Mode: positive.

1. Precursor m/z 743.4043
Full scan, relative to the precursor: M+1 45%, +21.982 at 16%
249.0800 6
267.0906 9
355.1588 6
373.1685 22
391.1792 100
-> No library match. Ranked ion formulas (unconfirmed): C38H65O10P2+ 0.52. If right, neutral C38H64O10P2, [M+H]+. Assuming C38H65O10P2+: main product ions: 391.1792 C18H33O5P2+, 373.1685 C18H31O4P2+, 355.1588 C18H29O3P2+, 267.0906 C10H21O4P2+, 249.0800 C10H19O3P2+. Eluted at 649 s. Energy setting: 32.

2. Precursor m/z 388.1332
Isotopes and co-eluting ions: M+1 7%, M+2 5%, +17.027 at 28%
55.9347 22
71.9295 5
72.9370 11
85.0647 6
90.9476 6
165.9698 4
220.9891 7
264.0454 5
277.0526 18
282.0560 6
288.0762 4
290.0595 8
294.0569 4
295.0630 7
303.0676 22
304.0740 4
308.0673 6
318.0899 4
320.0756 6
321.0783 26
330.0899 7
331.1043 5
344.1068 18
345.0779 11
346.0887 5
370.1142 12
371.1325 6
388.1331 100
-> Probably not a sample metabolite as such: iron adduct ion, FeC17H31NO3Cl+. Estimated probability 0.81. Eluted at 649 s. Energy setting: 32.

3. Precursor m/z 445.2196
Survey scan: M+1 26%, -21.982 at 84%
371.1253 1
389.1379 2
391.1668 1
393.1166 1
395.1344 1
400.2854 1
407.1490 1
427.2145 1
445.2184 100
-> Ion formula probably C23H34NaO7+. Another ion of the same compound would help confirm this. Eluted at 650 s. Energy setting: 32.

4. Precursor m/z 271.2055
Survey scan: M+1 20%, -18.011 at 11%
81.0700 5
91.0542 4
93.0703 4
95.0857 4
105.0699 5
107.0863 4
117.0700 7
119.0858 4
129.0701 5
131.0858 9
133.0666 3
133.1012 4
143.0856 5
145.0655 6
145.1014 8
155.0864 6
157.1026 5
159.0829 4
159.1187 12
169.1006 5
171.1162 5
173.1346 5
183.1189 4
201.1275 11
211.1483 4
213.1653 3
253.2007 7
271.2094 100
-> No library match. No confident formula. Fragments with one fitting formula: 145.1014 C11H13+, 143.0856 C11H11+, 133.1012 C10H13+, 131.0858 C10H11+, 129.0701 C10H9+, 119.0858 C9H11+, 117.0700 C9H9+, 105.0699 C8H9+, 95.0857 C7H11+, 93.0703 C7H9+, 91.0542 C7H7+, 81.0700 C6H9+. Eluted at 650 s. Energy setting: 32.

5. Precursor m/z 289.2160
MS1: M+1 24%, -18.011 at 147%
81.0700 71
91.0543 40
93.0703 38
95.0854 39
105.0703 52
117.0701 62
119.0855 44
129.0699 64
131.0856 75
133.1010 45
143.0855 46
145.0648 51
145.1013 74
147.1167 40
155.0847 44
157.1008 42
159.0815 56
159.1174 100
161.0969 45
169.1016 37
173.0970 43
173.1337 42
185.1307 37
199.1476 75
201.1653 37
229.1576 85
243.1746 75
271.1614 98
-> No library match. No confident formula. Neutral losses: C2H6O to 243.1746. Fragments with one fitting formula: 159.1174 C12H15+, 157.1008 C12H13+, 147.1167 C11H15+, 145.1013 C11H13+, 143.0855 C11H11+, 133.1010 C10H13+, 131.0856 C10H11+, 129.0699 C10H9+, 119.0855 C9H11+, 117.0701 C9H9+, 105.0703 C8H9+, 95.0854 C7H11+, 93.0703 C7H9+, 91.0543 C7H7+, 81.0700 C6H9+. Eluted at 650 s. Energy setting: 32.

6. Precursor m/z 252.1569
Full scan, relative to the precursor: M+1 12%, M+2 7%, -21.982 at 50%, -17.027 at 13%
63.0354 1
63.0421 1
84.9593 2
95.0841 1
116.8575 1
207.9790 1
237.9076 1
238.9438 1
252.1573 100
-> The ion is C12H23NNaO3+. Another ion of the same compound would help confirm this. Eluted at 651 s. Energy setting: 32.

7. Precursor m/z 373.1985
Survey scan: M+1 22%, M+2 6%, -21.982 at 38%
93.2924 1
303.1602 1 C18H23O4+ (C2H7NaO lost)
355.1884 6 C20H28NaO4+ (H2O lost)
373.1981 100 C20H30NaO5+ (precursor)
-> Ion C20H30NaO5+, likely [M+Na]+ of C20H30O5; structure open. Estimated probability 0.96. Eluted at 652 s. Energy setting: 32.
Candidates for C20H30O5 [M+Na]+, with the chance of each: C=CC1(C)CC(=O)C2(O)C(C)(O1)C(O)C=C1C(C)(C)CCC(O)C12C (15%); CC(C)=CCC1C(=O)C(C(=O)C(C)C)C(=O)C1(O)C(=O)CCC(C)C (12%); other (73%)

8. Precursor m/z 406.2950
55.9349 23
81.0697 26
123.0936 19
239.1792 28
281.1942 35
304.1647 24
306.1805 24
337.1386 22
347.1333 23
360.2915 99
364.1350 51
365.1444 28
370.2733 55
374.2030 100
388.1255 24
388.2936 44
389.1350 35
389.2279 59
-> The ion is C24H40NO4+. This scan alone may not settle the call. The spectrum may be mixed. Eluted at 654 s. Energy setting: 32.

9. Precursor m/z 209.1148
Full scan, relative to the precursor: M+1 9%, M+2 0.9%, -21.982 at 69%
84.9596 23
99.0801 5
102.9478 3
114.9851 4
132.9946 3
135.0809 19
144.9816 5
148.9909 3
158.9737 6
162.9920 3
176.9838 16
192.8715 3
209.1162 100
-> The ion is C10H18NaO3+. Another ion of the same compound would help confirm this. Eluted at 655 s. Energy setting: 32.

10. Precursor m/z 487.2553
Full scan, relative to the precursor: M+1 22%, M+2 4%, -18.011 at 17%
67.0548 10 C5H7+
79.0548 9 C6H7+
81.0700 13 C6H9+
91.0545 7 C7H7+
93.0701 15 C7H9+
105.0699 7 C8H9+
107.0867 4
109.0654 4 C7H9O+
117.0700 5 C9H9+
119.0853 7 C9H11+
121.1021 6 C9H13+
127.0755 5 C7H11O2+
129.0713 5
131.0863 7 C10H11+
135.0821 5
153.0409 29 C5H5N4O2+
159.0816 5
173.1325 4 C13H17+
183.1178 8 C14H15+
203.1450 5
215.1430 19 C15H19O+
257.1924 6
275.1987 12 C16H25N3O+•
281.1882 10
299.2013 37 C20H27O2+
433.1693 7
451.2344 7 C25H31N4O4+ (2 H2O lost)
469.2451 100 C25H33N4O5+ (H2O lost)
-> Ion formula probably C25H35N4O6+. Estimated probability 0.77. Eluted at 655 s. Energy setting: 32.

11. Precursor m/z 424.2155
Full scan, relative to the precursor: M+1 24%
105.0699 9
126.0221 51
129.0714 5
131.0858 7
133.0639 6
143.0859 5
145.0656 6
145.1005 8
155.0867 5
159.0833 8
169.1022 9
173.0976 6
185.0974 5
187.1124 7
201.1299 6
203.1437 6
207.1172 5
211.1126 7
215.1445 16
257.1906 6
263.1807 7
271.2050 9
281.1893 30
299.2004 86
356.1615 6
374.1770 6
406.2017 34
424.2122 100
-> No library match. No confident formula. Fragments with one fitting formula: 143.0859 C11H11+, 131.0858 C10H11+, 105.0699 C8H9+. Eluted at 655 s. Energy setting: 32.

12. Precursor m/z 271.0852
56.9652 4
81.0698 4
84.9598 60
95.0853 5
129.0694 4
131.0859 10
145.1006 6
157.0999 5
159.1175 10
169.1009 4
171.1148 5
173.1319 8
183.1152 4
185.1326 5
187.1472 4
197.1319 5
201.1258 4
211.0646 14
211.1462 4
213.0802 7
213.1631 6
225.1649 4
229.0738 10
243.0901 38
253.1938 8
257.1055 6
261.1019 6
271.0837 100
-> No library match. No confident formula. Neutral losses: CO to 243.0901. Fragments with one fitting formula: 131.0859 C10H11+, 95.0853 C7H11+, 81.0698 C6H9+. The spectrum may be mixed. Eluted at 656 s. Energy setting: 32.

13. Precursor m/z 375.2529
81.0700 39 C6H9+
99.0810 35 C6H11O+
233.1130 16
307.2055 10 C22H27O+ (CH8O3 lost)
325.2155 31 C22H29O2+ (CH6O2 lost)
343.2278 36 C22H31O3+ (CH4O lost)
357.2029 100
-> Ion formula probably C23H35O4+. The call may need more than this one scan. Estimated probability 0.61. The spectrum may be mixed. Eluted at 657 s. Energy setting: 32.

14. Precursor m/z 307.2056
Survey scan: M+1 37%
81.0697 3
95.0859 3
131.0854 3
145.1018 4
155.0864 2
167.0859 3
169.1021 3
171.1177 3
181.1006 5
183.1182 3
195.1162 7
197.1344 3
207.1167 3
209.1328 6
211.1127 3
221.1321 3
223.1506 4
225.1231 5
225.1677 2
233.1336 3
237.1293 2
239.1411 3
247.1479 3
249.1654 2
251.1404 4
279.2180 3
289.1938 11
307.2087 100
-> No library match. No confident formula. Fragments with one fitting formula: 145.1018 C11H13+, 131.0854 C10H11+, 95.0859 C7H11+, 81.0697 C6H9+. Eluted at 657 s. Energy setting: 32.

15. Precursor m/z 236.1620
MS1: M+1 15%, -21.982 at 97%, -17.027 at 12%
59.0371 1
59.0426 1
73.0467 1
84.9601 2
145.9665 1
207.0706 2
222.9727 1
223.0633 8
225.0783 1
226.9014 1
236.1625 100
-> Reads as siloxane background ion. Estimated probability 0.95. Eluted at 660 s. Energy setting: 32.

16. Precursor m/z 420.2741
55.9347 15
100.9410 9
106.0665 9
119.0726 24 C8H9N+•
132.0811 11 C9H10N+
165.0793 30 C9H11NO2+•
205.1117 17
221.1393 11
274.1805 32 C17H24NO2+
277.8620 9
302.0927 10
320.1849 100 C18H26NO4+
330.0902 29
348.0998 20
388.1382 34
402.2337 47
-> Ion formula probably C24H38NO5+. This scan alone may not settle the call. Estimated probability 0.71. The spectrum may be mixed. Eluted at 660 s. Energy setting: 32.

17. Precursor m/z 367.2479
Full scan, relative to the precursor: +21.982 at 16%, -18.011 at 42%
114.6718 94
299.2002 100 C20H27O2+ (CH8O3 lost)
-> The ion is C21H35O5+. Another ion of the same compound would help confirm this. Estimated probability 0.94. Eluted at 663 s. Energy setting: 32.

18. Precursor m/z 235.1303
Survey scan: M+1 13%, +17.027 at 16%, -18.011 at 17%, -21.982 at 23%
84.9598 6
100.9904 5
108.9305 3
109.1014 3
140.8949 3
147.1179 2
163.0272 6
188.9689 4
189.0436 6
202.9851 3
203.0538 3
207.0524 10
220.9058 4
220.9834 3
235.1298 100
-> The ion is C12H20NaO3+. Another ion of the same compound would help confirm this. Eluted at 663 s. Energy setting: 32.

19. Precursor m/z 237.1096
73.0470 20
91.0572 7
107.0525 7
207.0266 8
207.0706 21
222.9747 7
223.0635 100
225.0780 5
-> Reads as siloxane background ion. Estimated probability 0.95. The spectrum may be mixed. Eluted at 663 s. Energy setting: 32.

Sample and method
Mass spectrometer: Thermo Q Exactive HF-X Orbitrap
Preparation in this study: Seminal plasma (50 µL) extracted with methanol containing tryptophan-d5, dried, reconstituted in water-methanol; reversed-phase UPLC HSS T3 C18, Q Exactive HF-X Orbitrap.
Run type: pooled QC
Sample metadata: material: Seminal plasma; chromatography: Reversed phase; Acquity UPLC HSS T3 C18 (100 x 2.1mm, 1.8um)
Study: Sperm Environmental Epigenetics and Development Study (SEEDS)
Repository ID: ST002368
